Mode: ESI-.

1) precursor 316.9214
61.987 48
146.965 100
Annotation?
Probably not a sample metabolite as such: salt cluster ion, N4O12Na3-. This scan alone may not settle the call. Eluted at 750 s. CE 30.

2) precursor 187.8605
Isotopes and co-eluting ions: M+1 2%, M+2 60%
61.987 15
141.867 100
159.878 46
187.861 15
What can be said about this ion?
Reads as inorganic or metal-containing ion. Eluted at 738 s. CE 30.

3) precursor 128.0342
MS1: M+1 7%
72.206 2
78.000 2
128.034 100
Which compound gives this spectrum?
Best ion formula, uncertain: C5H6NO3-. This scan alone may not settle the call. Eluted at 768 s. CE 30.

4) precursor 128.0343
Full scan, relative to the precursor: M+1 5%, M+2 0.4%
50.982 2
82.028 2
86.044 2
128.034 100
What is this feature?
Best ion formula, uncertain: C5H6NO3-. This scan alone may not settle the call. Eluted at 764 s. CE 30.

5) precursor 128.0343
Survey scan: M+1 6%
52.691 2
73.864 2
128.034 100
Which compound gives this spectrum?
Best ion formula, uncertain: C5H6NO3-. This scan alone may not settle the call. Eluted at 799 s. CE 30.

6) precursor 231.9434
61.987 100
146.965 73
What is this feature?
Reads as inorganic or metal-containing ion. Eluted at 739 s. CE 30.

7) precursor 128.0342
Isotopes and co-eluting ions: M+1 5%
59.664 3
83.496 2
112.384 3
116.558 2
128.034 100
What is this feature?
Best ion formula, uncertain: C5H6NO3-. This scan alone may not settle the call. Eluted at 772 s. CE 30.

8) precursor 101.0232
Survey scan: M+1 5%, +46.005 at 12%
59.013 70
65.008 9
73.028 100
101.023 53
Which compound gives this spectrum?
Best ion formula, uncertain: C4H5O3-. Eluted at 752 s. CE 30.
Peaks: m/z 59.013 C2H3O2-; m/z 73.028 C3H5O2-; m/z 101.023 C4H5O3- precursor

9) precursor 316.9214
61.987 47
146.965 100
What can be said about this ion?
Probably not a sample metabolite as such: salt cluster ion, N4O12Na3-. Eluted at 757 s. CE 30.

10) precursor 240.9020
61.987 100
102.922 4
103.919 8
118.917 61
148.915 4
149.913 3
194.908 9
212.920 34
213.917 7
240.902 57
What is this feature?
Reads as inorganic or metal-containing ion. Eluted at 738 s. CE 30.

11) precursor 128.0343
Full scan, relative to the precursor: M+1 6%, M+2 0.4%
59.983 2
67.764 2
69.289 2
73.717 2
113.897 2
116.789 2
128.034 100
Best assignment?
The ion is C5H6NO3-. This scan alone may not settle the call. Eluted at 789 s. CE 30.

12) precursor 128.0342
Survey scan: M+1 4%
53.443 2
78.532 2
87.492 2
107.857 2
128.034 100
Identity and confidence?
Best ion formula, uncertain: C5H6NO3-. This scan alone may not settle the call. Eluted at 819 s. CE 30.

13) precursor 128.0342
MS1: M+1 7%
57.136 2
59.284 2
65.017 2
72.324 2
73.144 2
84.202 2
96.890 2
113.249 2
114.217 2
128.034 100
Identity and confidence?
Best ion formula, uncertain: C5H6NO3-. This scan alone may not settle the call. Eluted at 822 s. CE 30.

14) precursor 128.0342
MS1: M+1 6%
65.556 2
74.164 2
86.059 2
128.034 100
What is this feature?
Best ion formula, uncertain: C5H6NO3-. This scan alone may not settle the call. Eluted at 795 s. CE 30.

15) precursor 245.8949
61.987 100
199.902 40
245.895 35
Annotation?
Reads as inorganic or metal-containing ion. This scan alone may not settle the call. Eluted at 751 s. CE 30.

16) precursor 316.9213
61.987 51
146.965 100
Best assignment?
Probably not a sample metabolite as such: salt cluster ion, N4O12Na3-. This scan alone may not settle the call. Eluted at 745 s. CE 30.

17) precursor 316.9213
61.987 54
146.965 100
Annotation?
Probably not a sample metabolite as such: salt cluster ion, N4O12Na3-. This scan alone may not settle the call. Eluted at 792 s. CE 30.

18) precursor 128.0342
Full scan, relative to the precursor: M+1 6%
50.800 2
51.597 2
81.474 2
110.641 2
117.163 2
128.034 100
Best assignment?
Best ion formula, uncertain: C5H6NO3-. This scan alone may not settle the call. Eluted at 812 s. CE 30.

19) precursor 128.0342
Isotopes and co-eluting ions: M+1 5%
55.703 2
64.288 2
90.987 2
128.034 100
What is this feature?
The ion is C5H6NO3-. This scan alone may not settle the call. Eluted at 782 s. CE 30.

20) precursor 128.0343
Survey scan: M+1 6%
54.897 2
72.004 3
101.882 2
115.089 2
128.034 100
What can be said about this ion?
Best ion formula, uncertain: C5H6NO3-. This scan alone may not settle the call. Eluted at 740 s. CE 30.

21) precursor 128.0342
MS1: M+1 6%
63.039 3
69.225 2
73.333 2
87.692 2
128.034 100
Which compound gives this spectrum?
Best ion formula, uncertain: C5H6NO3-. This scan alone may not settle the call. Eluted at 775 s. CE 30.

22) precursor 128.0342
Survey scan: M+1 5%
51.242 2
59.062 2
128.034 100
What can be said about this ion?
Best ion formula, uncertain: C5H6NO3-. This scan alone may not settle the call. Eluted at 806 s. CE 30.

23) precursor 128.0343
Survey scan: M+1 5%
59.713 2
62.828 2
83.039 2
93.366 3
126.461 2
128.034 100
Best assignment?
The ion is C5H6NO3-. This scan alone may not settle the call. Eluted at 786 s. CE 30.

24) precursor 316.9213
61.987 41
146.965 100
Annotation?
Probably not a sample metabolite as such: salt cluster ion, N4O12Na3-. This scan alone may not settle the call. Eluted at 771 s. CE 30.

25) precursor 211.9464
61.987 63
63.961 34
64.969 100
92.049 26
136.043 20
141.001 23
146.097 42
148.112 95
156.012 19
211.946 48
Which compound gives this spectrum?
No formula scored well. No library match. The spectrum may be mixed. Eluted at 799 s. CE 30.

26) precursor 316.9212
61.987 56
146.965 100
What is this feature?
Probably not a sample metabolite as such: salt cluster ion, N4O12Na3-. This scan alone may not settle the call. Eluted at 796 s. CE 30.

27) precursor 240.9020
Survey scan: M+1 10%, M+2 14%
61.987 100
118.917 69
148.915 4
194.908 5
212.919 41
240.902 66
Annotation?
Reads as inorganic or metal-containing ion. Eluted at 795 s. CE 30.

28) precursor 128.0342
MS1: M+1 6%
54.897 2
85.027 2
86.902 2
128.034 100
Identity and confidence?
Best ion formula, uncertain: C5H6NO3-. This scan alone may not settle the call. Eluted at 809 s. CE 30.

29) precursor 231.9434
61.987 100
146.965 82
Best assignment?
Probably not a sample metabolite as such: salt cluster ion, N3O9Na2-. Eluted at 795 s. CE 30.

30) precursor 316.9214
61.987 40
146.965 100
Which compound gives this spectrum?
Probably not a sample metabolite as such: salt cluster ion, N4O12Na3-. This scan alone may not settle the call. Eluted at 768 s. CE 30.

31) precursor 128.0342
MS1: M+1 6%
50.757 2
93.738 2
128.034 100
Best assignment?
Best ion formula, uncertain: C5H6NO3-. This scan alone may not settle the call. Eluted at 744 s. CE 30.

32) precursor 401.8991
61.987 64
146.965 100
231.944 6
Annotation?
Probably not a sample metabolite as such: salt cluster ion, N5O15Na4-. Eluted at 794 s. CE 30.

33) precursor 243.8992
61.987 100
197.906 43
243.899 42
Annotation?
Reads as inorganic or metal-containing ion. This scan alone may not settle the call. Eluted at 793 s. CE 30.

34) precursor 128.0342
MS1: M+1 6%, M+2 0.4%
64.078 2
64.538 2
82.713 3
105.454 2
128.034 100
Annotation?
The ion is C5H6NO3-. This scan alone may not settle the call. Eluted at 778 s. CE 30.

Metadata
Species: Arabidopsis thaliana
MS platform: Thermo Q Exactive HF hybrid Orbitrap
This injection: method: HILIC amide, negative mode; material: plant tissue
Title: Arabidopsis Nit1 knockout metabolomics
